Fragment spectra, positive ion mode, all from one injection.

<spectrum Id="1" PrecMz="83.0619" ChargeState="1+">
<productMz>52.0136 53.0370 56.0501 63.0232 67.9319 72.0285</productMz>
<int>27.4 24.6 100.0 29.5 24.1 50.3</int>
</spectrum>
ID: Neutral losses: HCN to 56.0501. Small ions: 56.0501 C3H6N+. No formula scored well. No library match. Elutes at 2.1 min.

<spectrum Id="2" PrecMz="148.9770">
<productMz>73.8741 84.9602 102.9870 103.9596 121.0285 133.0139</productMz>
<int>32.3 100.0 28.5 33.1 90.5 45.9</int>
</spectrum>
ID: Reads as inorganic or metal-containing ion. Elutes at 2.1 min.

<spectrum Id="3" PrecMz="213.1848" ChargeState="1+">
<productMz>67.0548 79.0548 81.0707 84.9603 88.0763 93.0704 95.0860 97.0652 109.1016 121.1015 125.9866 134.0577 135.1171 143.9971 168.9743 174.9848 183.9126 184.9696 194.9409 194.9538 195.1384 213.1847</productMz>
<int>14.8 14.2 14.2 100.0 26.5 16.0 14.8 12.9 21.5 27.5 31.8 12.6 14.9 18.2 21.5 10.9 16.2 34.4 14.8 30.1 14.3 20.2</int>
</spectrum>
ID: Ion C13H25O2+, likely [M+H]+ of C13H24O2; structure open. Much of the strong signal is not assigned to this ion. Elutes at 2.1 min.

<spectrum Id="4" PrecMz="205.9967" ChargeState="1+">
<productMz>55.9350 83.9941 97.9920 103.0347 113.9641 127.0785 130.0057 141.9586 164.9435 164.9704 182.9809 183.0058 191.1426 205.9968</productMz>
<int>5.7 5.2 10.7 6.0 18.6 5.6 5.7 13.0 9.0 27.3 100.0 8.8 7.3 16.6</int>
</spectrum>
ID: Reads as inorganic or metal-containing ion. Elutes at 2.1 min.

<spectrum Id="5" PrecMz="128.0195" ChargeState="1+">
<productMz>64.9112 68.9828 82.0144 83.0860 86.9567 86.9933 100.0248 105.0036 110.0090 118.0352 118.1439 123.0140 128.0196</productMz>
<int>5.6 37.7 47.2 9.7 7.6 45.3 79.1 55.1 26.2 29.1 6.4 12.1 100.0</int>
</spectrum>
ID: Reads as magnesium adduct ion (MgC3H6NO3+). Elutes at 2.1 min.

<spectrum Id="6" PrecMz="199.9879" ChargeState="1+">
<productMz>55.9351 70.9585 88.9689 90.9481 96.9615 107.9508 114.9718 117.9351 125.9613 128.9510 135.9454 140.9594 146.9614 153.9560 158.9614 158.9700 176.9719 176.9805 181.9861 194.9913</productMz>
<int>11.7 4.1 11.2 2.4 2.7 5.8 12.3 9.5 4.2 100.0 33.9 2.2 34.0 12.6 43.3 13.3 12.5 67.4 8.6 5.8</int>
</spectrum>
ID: Reads as inorganic or metal-containing ion. Elutes at 2.1 min.

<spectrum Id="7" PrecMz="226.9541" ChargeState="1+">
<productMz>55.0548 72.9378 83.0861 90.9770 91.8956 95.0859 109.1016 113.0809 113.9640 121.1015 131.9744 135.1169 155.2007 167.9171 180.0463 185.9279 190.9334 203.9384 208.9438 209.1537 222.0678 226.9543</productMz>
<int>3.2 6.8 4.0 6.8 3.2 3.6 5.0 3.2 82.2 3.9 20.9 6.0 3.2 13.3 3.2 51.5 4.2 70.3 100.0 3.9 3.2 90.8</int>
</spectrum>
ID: Reads as inorganic or metal-containing ion. Elutes at 2.1 min.

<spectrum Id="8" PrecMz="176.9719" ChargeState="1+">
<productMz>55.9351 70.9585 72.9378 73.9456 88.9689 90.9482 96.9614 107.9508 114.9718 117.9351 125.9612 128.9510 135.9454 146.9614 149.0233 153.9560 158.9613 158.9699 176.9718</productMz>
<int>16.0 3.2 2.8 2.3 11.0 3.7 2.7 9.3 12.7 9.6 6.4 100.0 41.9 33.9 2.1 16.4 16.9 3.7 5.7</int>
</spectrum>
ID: Reads as inorganic or metal-containing ion. Elutes at 2.2 min.

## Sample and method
MS platform: Q Exactive
Run type: blank
Method: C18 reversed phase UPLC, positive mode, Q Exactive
Dataset: Massive Cotton pos gutcontent faeces
